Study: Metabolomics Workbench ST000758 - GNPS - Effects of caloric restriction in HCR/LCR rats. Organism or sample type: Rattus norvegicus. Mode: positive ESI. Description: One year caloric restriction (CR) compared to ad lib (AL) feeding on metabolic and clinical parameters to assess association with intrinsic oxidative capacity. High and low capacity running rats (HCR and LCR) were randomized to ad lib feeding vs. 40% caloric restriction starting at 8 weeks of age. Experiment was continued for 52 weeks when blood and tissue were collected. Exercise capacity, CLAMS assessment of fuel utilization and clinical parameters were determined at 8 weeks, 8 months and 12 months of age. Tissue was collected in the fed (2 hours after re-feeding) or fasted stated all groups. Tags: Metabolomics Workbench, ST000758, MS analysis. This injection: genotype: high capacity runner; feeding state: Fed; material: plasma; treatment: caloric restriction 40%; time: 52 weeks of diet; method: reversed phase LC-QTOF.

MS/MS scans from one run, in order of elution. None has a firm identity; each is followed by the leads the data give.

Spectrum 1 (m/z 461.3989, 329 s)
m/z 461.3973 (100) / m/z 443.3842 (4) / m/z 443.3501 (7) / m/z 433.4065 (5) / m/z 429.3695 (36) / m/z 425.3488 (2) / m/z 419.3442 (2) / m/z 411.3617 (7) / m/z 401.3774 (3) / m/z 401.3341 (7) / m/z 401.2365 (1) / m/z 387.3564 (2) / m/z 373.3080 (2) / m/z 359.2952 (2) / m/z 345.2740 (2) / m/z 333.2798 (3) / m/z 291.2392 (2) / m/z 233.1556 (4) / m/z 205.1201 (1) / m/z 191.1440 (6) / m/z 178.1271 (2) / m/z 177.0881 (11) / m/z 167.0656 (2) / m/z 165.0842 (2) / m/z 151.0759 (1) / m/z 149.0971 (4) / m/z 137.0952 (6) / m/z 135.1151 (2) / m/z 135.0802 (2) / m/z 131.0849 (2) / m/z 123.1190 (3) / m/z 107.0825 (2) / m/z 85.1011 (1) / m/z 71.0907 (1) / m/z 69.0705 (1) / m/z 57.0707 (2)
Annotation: Tentative composition C30H53O3+. A better scan would help confirm this.

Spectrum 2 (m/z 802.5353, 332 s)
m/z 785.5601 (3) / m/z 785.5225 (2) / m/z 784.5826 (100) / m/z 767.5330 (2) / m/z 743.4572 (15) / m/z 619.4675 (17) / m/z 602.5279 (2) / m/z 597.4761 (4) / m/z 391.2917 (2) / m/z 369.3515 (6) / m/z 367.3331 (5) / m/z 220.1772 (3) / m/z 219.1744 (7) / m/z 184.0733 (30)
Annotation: Tentative composition C44H78NNaO8P+. Another ion of the same compound would help confirm this.

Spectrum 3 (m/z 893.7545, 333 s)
m/z 893.7537 (6) = precursor / m/z 876.5938 (6) / m/z 876.5446 (21) / m/z 876.4467 (2) / m/z 875.5883 (3) / m/z 833.5225 (9) / m/z 831.5035 (2) / m/z 806.5673 (4) / m/z 806.5288 (3) / m/z 770.9276 (2) / m/z 616.5224 (31) = C43H68O2+• / m/z 615.5345 (9) = C40H71O4+ / m/z 615.5092 (5) / m/z 614.5512 (5) / m/z 614.5198 (10) / m/z 613.5115 (3) / m/z 503.4329 (3) / m/z 447.3780 (7) / m/z 429.3725 (100) = C29H49O2+ / m/z 367.1948 (5) / m/z 184.0730 (4) / m/z 165.0890 (2)
Annotation: Tentative composition C58H101O6+. Estimated probability 0.67.

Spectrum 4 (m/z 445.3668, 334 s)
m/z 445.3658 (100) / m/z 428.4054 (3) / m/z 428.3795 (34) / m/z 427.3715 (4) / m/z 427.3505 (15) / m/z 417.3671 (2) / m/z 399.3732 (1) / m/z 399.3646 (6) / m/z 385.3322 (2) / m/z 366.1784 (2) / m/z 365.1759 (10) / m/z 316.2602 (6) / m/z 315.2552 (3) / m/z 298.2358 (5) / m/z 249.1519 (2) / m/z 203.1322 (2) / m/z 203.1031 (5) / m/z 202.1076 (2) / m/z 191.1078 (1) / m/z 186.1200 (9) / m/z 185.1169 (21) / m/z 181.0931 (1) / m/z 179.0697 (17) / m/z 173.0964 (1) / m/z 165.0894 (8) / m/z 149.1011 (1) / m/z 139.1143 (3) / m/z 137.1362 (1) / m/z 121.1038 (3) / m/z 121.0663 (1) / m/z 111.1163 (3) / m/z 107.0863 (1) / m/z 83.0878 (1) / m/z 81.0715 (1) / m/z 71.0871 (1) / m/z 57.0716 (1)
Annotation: Ion formula C29H49O3+; adduct and structure open. A better scan would help confirm this.

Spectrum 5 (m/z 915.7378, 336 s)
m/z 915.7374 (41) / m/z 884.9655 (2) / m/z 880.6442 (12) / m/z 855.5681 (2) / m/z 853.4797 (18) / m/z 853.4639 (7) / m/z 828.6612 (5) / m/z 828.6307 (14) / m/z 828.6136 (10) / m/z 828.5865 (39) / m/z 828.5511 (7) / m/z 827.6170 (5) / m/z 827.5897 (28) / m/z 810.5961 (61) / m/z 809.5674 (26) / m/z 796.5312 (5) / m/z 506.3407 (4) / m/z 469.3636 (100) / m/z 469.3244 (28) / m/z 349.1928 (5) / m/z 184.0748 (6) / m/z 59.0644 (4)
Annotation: Tentative composition C58H100NaO6+. A better scan would help confirm this.

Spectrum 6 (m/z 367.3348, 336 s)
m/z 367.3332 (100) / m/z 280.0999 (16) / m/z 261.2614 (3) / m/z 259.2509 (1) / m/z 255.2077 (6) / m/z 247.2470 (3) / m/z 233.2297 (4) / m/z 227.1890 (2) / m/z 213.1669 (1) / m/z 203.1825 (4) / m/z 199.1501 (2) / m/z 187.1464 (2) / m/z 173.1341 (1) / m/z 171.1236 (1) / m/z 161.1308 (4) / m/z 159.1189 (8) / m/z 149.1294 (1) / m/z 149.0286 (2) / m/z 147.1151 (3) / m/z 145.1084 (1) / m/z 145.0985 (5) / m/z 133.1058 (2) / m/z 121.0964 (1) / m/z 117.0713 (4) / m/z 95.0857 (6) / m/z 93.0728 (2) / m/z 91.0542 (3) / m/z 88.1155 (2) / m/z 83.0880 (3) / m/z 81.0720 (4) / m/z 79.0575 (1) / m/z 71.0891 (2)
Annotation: Fragments with one fitting formula: 121.0964 C4H13N2O2+, 117.0713 C9H9+, 95.0857 C7H11+, 91.0542 C7H7+.

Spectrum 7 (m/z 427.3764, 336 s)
m/z 427.3784 (92) = precursor / m/z 410.4050 (24) / m/z 410.3591 (3) / m/z 315.2617 (18) / m/z 315.2492 (6) / m/z 297.2456 (18) / m/z 185.1166 (100) = C10H17O3+ / m/z 139.1139 (21) / m/z 59.0625 (6) / m/z 57.0693 (3)
Annotation: Ion C26H51O4+, likely [M+H]+ of C26H50O4; structure open. Likely class: Fatty Acyls. A better scan would help confirm this. Estimated probability 0.93.
Ranked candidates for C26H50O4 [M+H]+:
Dioctyl sebacate, CCCCCCCCOC(=O)CCCCCCCCC(=O)OCCCCCCCC 0.30
bis (2ethylhexyl) sebacate, CCCCC(CC)COC(=O)CCCCCCCCC(=O)OCC(CC)CCCC 0.07
10-O-(2-ethylhexyl) 1-O-octyl decanedioate, CCCCCCCCOC(=O)CCCCCCCCC(=O)OCC(CC)CCCC 0.05
bis(6-methylheptyl) decanedioate, CC(C)CCCCCOC(=O)CCCCCCCCC(=O)OCCCCCC(C)C 0.03
something else 0.55

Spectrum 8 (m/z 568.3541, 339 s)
m/z 568.3491 (9) / m/z 551.3271 (100) = C34H48O4P+ (NH3 lost) / m/z 495.2639 (43) = C30H40O4P+ (C4H11N lost) / m/z 439.2025 (54) = C26H32O4P+ / m/z 383.1403 (15) = C22H24O4P+ / m/z 327.0782 (7) = C18H16O4P+
Annotation: Ion C34H51NO4P+, likely [M+NH4]+ of C34H47O4P; structure open. Estimated probability 0.90.
Ranked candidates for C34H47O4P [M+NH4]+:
bis(2,4-ditert-butylphenyl) phenyl phosphate, CC(C)(C)c1ccc(OP(=O)(Oc2ccccc2)Oc2ccc(C(C)(C)C)cc2C(C)(C)C)c(C(C)(C)C)c1 0.22
CC(C)(C)c1ccc(OP(=O)(Oc2ccc(C(C)(C)C)cc2)Oc2ccc(C(C)(C)C)cc2C(C)(C)C)cc1 (in silico) 0.12
something else 0.66

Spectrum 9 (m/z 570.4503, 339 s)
m/z 570.4514 (26) = precursor / m/z 553.4285 (4) / m/z 553.3339 (22) / m/z 497.2688 (9) / m/z 441.2115 (7) / m/z 440.2107 (4) / m/z 369.3509 (100) = C27H45+ / m/z 259.2419 (2) / m/z 161.1323 (3) / m/z 147.1171 (2)
Annotation: Tentative composition C36H60NO4+. Likely class: Steroids and steroid derivatives. Estimated probability 0.77.

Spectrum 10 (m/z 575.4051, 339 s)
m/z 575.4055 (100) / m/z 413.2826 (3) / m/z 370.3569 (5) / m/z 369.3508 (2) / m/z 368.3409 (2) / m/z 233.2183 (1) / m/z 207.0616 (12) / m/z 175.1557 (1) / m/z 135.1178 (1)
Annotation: Tentative composition C36H56NaO4+. Another ion of the same compound would help confirm this.

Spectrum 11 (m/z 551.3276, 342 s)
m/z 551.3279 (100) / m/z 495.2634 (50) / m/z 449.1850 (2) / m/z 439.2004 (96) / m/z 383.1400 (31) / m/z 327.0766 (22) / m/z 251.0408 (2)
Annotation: Tentative composition C34H48O4P+. Another ion of the same compound would help confirm this.

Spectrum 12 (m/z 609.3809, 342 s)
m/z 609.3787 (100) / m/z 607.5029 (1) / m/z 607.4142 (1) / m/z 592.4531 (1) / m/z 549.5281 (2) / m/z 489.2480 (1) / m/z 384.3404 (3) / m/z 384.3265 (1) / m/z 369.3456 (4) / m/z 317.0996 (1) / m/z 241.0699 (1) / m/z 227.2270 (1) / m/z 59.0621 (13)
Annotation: Tentative composition C36H54N2O4P+. Another ion of the same compound would help confirm this.

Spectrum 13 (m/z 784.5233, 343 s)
m/z 767.5489 (4) / m/z 767.5169 (3) / m/z 766.5927 (3) / m/z 766.5527 (12) / m/z 749.5528 (9) / m/z 731.5267 (3) / m/z 625.5248 (4) / m/z 625.4928 (3) / m/z 605.4632 (3) / m/z 383.3300 (5) / m/z 381.1853 (3) / m/z 370.3615 (2) / m/z 369.3521 (25) = C27H45+ / m/z 367.3349 (11) / m/z 365.2000 (2) / m/z 219.1744 (100) = C15H23O+ / m/z 203.1393 (3) / m/z 184.0727 (15) = C7H10N3O3+ / m/z 161.1357 (2)
Annotation: [M+H]+ of C48H69N3O6; best candidate, uncertain: Irganox 3114, CC(C)(C)c1cc(Cn2c(=O)n(Cc3cc(C(C)(C)C)c(O)c(C(C)(C)C)c3)c(=O)n(Cc3cc(C(C)(C)C)c(O)c(C(C)(C)C)c3)c2=O)cc(C(C)(C)C)c1O. A better scan would help confirm this. Estimated probability 0.56.
Ranked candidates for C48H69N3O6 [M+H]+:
Irganox 3114, CC(C)(C)c1cc(Cn2c(=O)n(Cc3cc(C(C)(C)C)c(O)c(C(C)(C)C)c3)c(=O)n(Cc3cc(C(C)(C)C)c(O)c(C(C)(C)C)c3)c2=O)cc(C(C)(C)C)c1O 0.56
something else 0.44

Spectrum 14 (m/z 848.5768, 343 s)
m/z 848.5770 (100) = precursor / m/z 845.8552 (2) / m/z 831.5449 (1) / m/z 830.5897 (1) / m/z 789.5065 (18) = C43H75NaO9P+ (C3H9N lost) / m/z 771.4945 (1) / m/z 665.5105 (10) / m/z 605.4825 (1) / m/z 219.1749 (1) = C15H23O+
Annotation: Probably PC 38:4;O, C46H84NO9P, as [M+Na]+. Estimated probability 0.87.

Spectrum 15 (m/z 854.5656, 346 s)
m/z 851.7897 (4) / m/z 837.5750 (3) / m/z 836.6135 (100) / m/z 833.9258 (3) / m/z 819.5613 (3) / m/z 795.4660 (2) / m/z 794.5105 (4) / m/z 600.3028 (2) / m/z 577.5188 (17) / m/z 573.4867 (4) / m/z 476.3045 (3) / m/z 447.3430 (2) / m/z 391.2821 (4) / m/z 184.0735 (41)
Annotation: Tentative composition C50H81NO8P+.

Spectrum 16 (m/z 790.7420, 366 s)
m/z 790.7362 (2) / m/z 773.5648 (4) / m/z 772.5625 (2) / m/z 755.5897 (3) / m/z 732.5510 (93) / m/z 731.4764 (3) / m/z 649.5312 (2) / m/z 604.5406 (4) / m/z 404.3892 (36) = C27H50NO+ / m/z 386.3766 (4) / m/z 371.3581 (4) / m/z 370.3588 (6) / m/z 369.3512 (100) = C27H45+ / m/z 184.0740 (18) / m/z 161.1345 (2)
Annotation: Tentative composition C54H96NO2+. Estimated probability 0.58.
